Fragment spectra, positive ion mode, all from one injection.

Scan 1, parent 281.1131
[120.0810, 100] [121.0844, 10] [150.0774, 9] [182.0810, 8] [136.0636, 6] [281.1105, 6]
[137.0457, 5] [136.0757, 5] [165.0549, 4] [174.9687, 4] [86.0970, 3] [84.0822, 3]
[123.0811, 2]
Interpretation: Tentatively H-phe-asp-oh, NC(Cc1ccccc1)C(=O)NC(CC(=O)O)C(=O)O or a related isomer (C13H16N2O5, [M+H]+). Class: Carboxylic acids and derivatives. (p = 0.70). RT = 0.6 min.
Chance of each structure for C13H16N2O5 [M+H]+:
  H-phe-asp-oh, NC(Cc1ccccc1)C(=O)NC(CC(=O)O)C(=O)O (70%)
  other (30%)
Peak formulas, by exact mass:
  281.1105 C13H17N2O5+ (precursor)
  182.0810 C9H12NO3+
  136.0757 C8H10NO+
  120.0810 C8H10N+

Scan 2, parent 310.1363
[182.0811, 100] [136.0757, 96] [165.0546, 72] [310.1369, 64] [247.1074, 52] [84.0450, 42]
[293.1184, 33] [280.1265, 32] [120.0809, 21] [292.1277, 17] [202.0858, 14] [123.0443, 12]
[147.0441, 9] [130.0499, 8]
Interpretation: Precursor loses CH2O to 280.1265. Low-mass fragments fit 130.0499 C5H8NO3+, 123.0443 C7H7O2+, 120.0809 C8H10N+, 84.0450 C4H6NO+. Possible markers: 120.0809 (phenylalanine immonium), 84.0450 (glutamate or glutamine fragment). RT = 0.6 min

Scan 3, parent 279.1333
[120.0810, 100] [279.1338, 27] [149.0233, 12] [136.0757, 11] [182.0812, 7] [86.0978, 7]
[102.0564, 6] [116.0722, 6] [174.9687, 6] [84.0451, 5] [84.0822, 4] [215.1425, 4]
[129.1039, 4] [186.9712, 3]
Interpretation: Best ion formula, uncertain: C14H19N2O4+. (p = 0.59). RT = 0.6 min.
Peak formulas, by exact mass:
  279.1338 C14H19N2O4+ (precursor)
  182.0812 C9H12NO3+
  149.0233 C8H5O3+
  136.0757 C8H10NO+
  120.0810 C8H10N+
  84.0451 C4H6NO+

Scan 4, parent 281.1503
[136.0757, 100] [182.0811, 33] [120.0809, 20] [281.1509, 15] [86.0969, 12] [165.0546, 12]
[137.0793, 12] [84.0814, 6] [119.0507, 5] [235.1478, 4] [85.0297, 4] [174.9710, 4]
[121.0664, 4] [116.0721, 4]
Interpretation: Likely formula C14H20N2O4 ([M+H]+, ion C14H21N2O4+). Class: Carboxylic acids and derivatives. (p = 0.96). RT = 0.6 min.
Chance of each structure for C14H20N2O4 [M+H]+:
  Val-Tyr, CC(C)C(N)C(=O)NC(Cc1ccc(O)cc1)C(=O)O (13%)
  2-(5-aminopentanoylamino)-3-(4-hydroxyphenyl)propanoic acid, NCCCCC(=O)NC(Cc1ccc(O)cc1)C(=O)O (9%)
  Tyrosyl-Valine, CC(C)C(NC(=O)C(N)Cc1ccc(O)cc1)C(=O)O (6%)
  other (72%)
Peak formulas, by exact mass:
  281.1509 C14H21N2O4+ (precursor)
  182.0811 C9H12NO3+
  165.0546 C9H9O3+
  136.0757 C8H10NO+
  120.0809 C8H10N+
  86.0969 C5H12N+
  84.0814 C5H10N+

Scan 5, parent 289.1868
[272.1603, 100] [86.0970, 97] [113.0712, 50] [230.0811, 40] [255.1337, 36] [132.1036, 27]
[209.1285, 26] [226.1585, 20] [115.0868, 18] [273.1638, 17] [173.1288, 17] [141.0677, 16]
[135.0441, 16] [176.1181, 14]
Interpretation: Best ion formula, uncertain: C12H25N4O4+. (p = 0.51). RT = 0.7 min.
Peak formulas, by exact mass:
  272.1603 C12H22N3O4+
  209.1285 C11H17N2O2+
  176.1181 C10H14N3+
  173.1288 C8H17N2O2+
  135.0441 C8H7O2+
  115.0868 C5H11N2O+
  113.0712 C5H9N2O+
  86.0970 C5H12N+

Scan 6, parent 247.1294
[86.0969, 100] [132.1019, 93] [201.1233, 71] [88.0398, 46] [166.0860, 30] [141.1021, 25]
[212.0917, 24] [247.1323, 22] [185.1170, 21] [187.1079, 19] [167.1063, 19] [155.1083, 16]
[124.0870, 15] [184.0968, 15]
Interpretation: Likely formula C10H18N2O5 ([M+H]+, ion C10H19N2O5+). Class: Carboxylic acids and derivatives. (p = 1.00). RT = 0.8 min.
Chance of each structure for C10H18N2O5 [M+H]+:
  aspartylleucine, CC(C)CC(NC(=O)C(N)CC(=O)O)C(=O)O (30%)
  Asp-Ile, CCC(C)C(NC(=O)C(N)CC(=O)O)C(=O)O (23%)
  other (47%)
Peak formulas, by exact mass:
  212.0917 C10H14NO4+
  201.1233 C9H17N2O3+
  187.1079 C8H15N2O3+
  184.0968 C9H14NO3+
  166.0860 C9H12NO2+
  141.1021 C7H13N2O+
  132.1019 C6H14NO2+
  88.0398 C3H6NO2+
  86.0969 C5H12N+

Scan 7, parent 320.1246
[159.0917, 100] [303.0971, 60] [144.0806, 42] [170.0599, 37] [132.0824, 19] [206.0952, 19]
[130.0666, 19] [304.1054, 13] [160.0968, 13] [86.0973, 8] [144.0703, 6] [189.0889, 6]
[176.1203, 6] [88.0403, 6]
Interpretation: Tentatively Tryptophyl-Aspartate, NC(Cc1c[nH]c2ccccc12)C(=O)NC(CC(=O)O)C(=O)O or a related isomer (C15H17N3O5, [M+H]+). Class: Carboxylic acids and derivatives. (p = 0.70). RT = 0.9 min.
Chance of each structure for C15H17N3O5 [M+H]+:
  Tryptophyl-Aspartate, NC(Cc1c[nH]c2ccccc12)C(=O)NC(CC(=O)O)C(=O)O (70%)
  other (30%)
Peak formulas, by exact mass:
  304.1054 C15H16N2O5+•
  303.0971 C15H15N2O5+
  170.0599 C11H8NO+
  159.0917 C10H11N2+
  144.0806 C10H10N+
  88.0403 C3H6NO2+
  86.0973 C5H12N+

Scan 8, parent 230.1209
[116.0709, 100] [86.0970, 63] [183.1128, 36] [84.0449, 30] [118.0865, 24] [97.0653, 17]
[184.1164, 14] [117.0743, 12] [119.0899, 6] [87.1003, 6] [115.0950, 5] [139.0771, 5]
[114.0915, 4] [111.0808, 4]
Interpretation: Tentatively Pyroglutamylvaline, CC(C)C(NC(=O)C1CCC(=O)N1)C(=O)O or a related isomer (C10H16N2O4, [M+H]+). Class: Carboxylic acids and derivatives. What was isolated is the M+1 isotope of that ion. (p = 0.57). RT = 1.1 min

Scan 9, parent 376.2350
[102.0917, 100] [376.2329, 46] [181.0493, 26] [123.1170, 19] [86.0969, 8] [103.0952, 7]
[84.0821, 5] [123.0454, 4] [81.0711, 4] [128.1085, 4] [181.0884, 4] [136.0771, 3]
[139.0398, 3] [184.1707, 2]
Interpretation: Low-mass fragments fit 123.1170 C9H15+, 102.0917 C5H12NO+, 86.0969 C5H12N+. RT = 1.6 min

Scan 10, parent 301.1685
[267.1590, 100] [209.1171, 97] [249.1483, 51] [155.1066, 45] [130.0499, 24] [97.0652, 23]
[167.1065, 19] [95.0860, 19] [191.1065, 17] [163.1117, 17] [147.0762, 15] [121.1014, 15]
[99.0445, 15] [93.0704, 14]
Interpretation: Low-mass fragments fit 121.1014 C9H13+, 99.0445 C5H7O2+, 97.0652 C6H9O+, 95.0860 C7H11+, 93.0704 C7H9+. RT = 2.8 min

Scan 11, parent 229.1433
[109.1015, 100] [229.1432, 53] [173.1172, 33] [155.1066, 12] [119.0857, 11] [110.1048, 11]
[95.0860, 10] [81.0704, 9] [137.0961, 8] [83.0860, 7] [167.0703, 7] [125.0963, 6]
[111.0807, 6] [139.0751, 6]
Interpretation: Likely formula C12H20O4 ([M+H]+, ion C12H21O4+). (p = 0.89). RT = 2.9 min.
Peak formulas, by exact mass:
  229.1432 C12H21O4+ (precursor)
  173.1172 C9H17O3+
  167.0703 C9H11O3+
  155.1066 C9H15O2+
  139.0751 C8H11O2+
  137.0961 C9H13O+
  119.0857 C9H11+
  111.0807 C7H11O+
  109.1015 C8H13+
  95.0860 C7H11+
  83.0860 C6H11+
  81.0704 C6H9+

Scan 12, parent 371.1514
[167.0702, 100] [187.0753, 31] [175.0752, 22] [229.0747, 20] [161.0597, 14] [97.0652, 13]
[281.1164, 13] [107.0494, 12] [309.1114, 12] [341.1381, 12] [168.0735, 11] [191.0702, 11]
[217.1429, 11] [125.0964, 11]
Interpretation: Low-mass fragments fit 107.0494 C7H7O+, 97.0652 C6H9O+. Ranked ion formulas (unconfirmed): C18H27O6S+ (score 0.14, explains 87%). RT = 3.1 min

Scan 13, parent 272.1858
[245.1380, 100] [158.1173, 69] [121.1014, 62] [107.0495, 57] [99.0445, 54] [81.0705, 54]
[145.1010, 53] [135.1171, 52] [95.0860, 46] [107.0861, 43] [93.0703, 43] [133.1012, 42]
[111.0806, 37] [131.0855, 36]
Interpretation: Best ion formula, uncertain: C14H26NO4+. RT = 3.4 min

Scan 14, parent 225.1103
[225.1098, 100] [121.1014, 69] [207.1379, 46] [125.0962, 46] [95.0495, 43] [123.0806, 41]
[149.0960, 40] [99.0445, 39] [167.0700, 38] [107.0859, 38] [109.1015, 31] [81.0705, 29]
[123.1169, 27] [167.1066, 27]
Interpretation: Best ion formula, uncertain: C10H18NaO4+. (p = 0.59). RT = 3.6 min.
Peak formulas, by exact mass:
  225.1098 C10H18NaO4+ (precursor)
  167.1066 C10H15O2+
  149.0960 C10H13O+
  123.1169 C9H15+
  121.1014 C9H13+
  109.1015 C8H13+
  107.0859 C8H11+
  99.0445 C5H7O2+
  95.0495 C6H7O+
  81.0705 C6H9+

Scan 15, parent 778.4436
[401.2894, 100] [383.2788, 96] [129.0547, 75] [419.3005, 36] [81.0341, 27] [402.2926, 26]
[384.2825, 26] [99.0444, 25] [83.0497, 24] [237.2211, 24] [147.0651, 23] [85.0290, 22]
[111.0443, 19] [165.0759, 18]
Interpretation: Low-mass fragments fit 129.0547 C6H9O3+, 111.0443 C6H7O2+, 99.0444 C5H7O2+, 85.0290 C4H5O2+, 83.0497 C5H7O+, 81.0341 C5H5O+. RT = 3.6 min

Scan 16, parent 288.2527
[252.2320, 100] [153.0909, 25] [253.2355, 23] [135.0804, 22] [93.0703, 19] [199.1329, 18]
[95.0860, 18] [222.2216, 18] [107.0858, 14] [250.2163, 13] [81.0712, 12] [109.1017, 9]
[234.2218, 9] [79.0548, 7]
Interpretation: Likely formula C16H33NO3 ([M+H]+, ion C16H34NO3+). (p = 0.88). RT = 4.0 min.
Peak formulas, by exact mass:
  252.2320 C16H30NO+
  234.2218 C16H28N+
  222.2216 C15H28N+
  153.0909 C9H13O2+
  135.0804 C9H11O+
  109.1017 C8H13+
  107.0858 C8H11+
  95.0860 C7H11+
  93.0703 C7H9+
  79.0548 C6H7+

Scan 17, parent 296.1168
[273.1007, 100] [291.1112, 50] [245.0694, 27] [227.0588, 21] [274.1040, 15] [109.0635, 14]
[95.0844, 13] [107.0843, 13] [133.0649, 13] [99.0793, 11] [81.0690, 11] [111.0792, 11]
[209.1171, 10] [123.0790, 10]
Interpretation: Not annotated. RT = 4.0 min

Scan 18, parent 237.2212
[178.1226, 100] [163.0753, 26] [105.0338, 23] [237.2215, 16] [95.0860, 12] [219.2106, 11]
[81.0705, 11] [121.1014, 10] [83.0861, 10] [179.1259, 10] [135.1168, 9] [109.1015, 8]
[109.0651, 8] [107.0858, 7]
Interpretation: Likely formula C16H28O ([M+H]+, ion C16H29O+). Much of the strong signal is not assigned to this ion. RT = 4.1 min

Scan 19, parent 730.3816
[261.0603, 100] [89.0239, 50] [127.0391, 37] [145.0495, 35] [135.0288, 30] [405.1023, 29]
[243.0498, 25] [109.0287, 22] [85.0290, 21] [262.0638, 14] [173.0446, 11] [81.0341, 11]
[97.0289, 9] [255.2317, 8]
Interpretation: Low-mass fragments fit 127.0391 C6H7O3+, 109.0287 C6H5O2+, 97.0289 C5H5O2+, 89.0239 C3H5O3+, 85.0290 C4H5O2+, 81.0341 C5H5O+. Ranked ion formulas (unconfirmed): C39H56NO12+ (score 0.18, explains 92%). RT = 4.1 min

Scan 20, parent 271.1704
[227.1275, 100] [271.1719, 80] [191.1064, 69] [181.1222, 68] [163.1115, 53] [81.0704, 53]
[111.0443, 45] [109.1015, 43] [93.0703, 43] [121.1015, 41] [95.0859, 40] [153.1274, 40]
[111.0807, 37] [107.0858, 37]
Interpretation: Low-mass fragments fit 121.1015 C9H13+, 111.0807 C7H11O+, 111.0443 C6H7O2+, 109.1015 C8H13+, 107.0858 C8H11+, 95.0859 C7H11+, 93.0703 C7H9+, 81.0704 C6H9+. RT = 4.2 min

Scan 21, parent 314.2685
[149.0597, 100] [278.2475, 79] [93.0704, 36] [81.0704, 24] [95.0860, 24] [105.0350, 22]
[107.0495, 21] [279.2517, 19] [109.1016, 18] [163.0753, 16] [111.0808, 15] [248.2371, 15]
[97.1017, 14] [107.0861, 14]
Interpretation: Likely formula C18H35NO3 ([M+H]+, ion C18H36NO3+). (p = 0.74). RT = 4.2 min.
Peak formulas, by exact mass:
  278.2475 C18H32NO+
  248.2371 C17H30N+
  111.0808 C7H11O+
  109.1016 C8H13+
  107.0861 C8H11+
  107.0495 C7H7O+
  97.1017 C7H13+
  95.0860 C7H11+
  93.0704 C7H9+
  81.0704 C6H9+

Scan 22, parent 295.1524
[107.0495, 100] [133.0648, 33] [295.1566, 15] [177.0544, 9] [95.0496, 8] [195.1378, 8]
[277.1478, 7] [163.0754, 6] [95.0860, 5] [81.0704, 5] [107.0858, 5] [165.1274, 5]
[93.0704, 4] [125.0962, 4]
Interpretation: Best ion formula, uncertain: C14H24NaO5+. This ion alone may not settle the call. (p = 0.84). RT = 4.2 min.
Peak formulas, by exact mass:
  195.1378 C12H19O2+
  165.1274 C11H17O+
  133.0648 C9H9O+
  107.0858 C8H11+
  107.0495 C7H7O+
  95.0860 C7H11+
  95.0496 C6H7O+
  93.0704 C7H9+
  81.0704 C6H9+

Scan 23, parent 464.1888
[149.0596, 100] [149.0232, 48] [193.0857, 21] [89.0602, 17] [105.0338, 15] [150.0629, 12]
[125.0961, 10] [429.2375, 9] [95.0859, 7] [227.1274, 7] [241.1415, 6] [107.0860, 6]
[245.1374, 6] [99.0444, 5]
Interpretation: Likely formula C23H26O9 ([M+NH4]+, ion C23H30NO9+). (p = 0.77). RT = 4.3 min.
Peak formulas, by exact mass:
  245.1374 C12H21O5+
  227.1274 C12H19O4+
  193.0857 C11H13O3+
  149.0596 C9H9O2+
  149.0232 C8H5O3+
  107.0860 C8H11+
  105.0338 C7H5O+
  99.0444 C5H7O2+
  95.0859 C7H11+
  89.0602 C4H9O2+

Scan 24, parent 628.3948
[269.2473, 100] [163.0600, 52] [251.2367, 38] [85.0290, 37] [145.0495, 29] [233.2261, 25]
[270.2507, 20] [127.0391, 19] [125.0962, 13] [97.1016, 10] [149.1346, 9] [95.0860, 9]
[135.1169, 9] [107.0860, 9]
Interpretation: Low-mass fragments fit 135.1169 C10H15+, 127.0391 C6H7O3+, 107.0860 C8H11+, 97.1016 C7H13+, 95.0860 C7H11+, 85.0290 C4H5O2+. RT = 4.3 min

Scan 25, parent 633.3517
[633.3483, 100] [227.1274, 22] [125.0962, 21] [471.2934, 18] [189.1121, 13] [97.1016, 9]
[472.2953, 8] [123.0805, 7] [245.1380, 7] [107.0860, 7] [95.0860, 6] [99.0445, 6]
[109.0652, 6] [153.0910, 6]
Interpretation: Low-mass fragments fit 109.0652 C7H9O+, 107.0860 C8H11+, 99.0445 C5H7O2+, 97.1016 C7H13+, 95.0860 C7H11+. RT = 4.3 min

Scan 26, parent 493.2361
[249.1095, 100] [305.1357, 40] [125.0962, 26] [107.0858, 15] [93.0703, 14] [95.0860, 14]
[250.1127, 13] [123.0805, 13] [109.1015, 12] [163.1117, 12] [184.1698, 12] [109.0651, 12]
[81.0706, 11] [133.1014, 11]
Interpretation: Low-mass fragments fit 133.1014 C10H13+, 109.1015 C8H13+, 109.0651 C7H9O+, 107.0858 C8H11+, 95.0860 C7H11+, 93.0703 C7H9+, 81.0706 C6H9+. RT = 4.4 min

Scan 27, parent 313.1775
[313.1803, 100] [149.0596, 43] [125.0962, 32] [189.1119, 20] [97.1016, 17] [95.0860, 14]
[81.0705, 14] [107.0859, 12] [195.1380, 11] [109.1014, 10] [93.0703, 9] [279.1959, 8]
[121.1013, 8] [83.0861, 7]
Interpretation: Best ion formula, uncertain: C20H25O3+. (p = 0.74). RT = 4.4 min.
Peak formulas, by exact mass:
  313.1803 C20H25O3+ (precursor)
  195.1380 C12H19O2+
  149.0596 C9H9O2+
  121.1013 C9H13+
  109.1014 C8H13+
  107.0859 C8H11+
  97.1016 C7H13+
  95.0860 C7H11+
  93.0703 C7H9+
  83.0861 C6H11+
  81.0705 C6H9+

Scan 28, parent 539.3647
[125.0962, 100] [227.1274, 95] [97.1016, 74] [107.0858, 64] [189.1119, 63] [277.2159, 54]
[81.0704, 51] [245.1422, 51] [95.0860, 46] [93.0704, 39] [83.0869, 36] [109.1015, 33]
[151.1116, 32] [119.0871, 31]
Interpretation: Low-mass fragments fit 109.1015 C8H13+, 107.0858 C8H11+, 97.1016 C7H13+, 95.0860 C7H11+, 93.0704 C7H9+, 81.0704 C6H9+. RT = 4.5 min

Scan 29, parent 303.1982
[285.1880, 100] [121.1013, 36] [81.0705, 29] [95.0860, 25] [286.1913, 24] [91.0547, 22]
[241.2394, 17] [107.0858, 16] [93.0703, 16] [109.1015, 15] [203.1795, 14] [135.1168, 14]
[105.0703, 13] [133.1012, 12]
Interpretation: Best ion formula, uncertain: C16H31O3S+. (p = 0.56). RT = 4.5 min.
Peak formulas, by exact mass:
  285.1880 C16H29O2S+
  203.1795 C15H23+
  135.1168 C10H15+
  133.1012 C10H13+
  121.1013 C9H13+
  109.1015 C8H13+
  107.0858 C8H11+
  105.0703 C8H9+
  95.0860 C7H11+
  93.0703 C7H9+
  91.0547 C7H7+
  81.0705 C6H9+

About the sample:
Species: Homo sapiens
Acquired on: Q Exactive
Preparation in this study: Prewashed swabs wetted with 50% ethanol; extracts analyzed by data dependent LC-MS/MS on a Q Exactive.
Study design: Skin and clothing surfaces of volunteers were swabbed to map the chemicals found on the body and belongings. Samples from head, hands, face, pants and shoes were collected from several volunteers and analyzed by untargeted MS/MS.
This injection: extract: 50% ethanol swab; material: skin and surface swab
Project: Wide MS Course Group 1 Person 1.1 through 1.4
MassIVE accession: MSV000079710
